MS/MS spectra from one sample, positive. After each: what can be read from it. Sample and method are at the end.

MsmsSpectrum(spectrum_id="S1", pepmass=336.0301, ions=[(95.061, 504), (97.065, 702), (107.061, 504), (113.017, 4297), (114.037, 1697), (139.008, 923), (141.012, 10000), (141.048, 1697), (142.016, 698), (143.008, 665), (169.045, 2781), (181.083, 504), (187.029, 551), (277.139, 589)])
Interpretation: Small ions: 107.061 C6H7N2+, 95.061 C5H7N2+. Retention 301 s.

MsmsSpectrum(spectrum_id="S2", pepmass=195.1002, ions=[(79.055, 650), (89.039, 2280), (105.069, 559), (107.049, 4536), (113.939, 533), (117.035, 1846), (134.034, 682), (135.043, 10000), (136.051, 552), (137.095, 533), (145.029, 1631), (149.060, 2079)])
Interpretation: Losses from the precursor: C2H6O to 149.060. Small ions: 89.039 C7H5+. Retention 182 s.

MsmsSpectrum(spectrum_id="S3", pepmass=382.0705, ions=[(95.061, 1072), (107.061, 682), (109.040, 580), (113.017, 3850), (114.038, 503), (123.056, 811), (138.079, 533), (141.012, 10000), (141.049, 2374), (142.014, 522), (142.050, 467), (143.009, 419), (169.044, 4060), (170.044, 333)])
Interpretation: Formula candidates: C15H16N3O7S+ 0.62. If right, neutral C15H15N3O7S, [M+H]+. Assuming C15H16N3O7S+: fragment formulas: 169.044 C7H9N2OS+, 143.009 C4H3N2O4+, 141.049 C6H9N2S+, 141.012 C5H5N2OS+, 123.056 C6H7N2O+, 114.038 C5H8NS+, 113.017 C4H5N2S+, 109.040 C5H5N2O+, 107.061 C6H7N2+, 95.061 C5H7N2+. Retention 302 s.

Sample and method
Source given for the study: food metagenome
Mass spectrometer: maXis
Preparation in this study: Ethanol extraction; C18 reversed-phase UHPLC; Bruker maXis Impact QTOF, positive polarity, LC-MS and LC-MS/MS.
Sample metadata: extract: ethanol; material: food; method: C18 RP-UHPLC, maXis Impact, positive mode; setting: Amazon food; food: Green fried plaintain
Dataset: UrbanizationGradient Foods
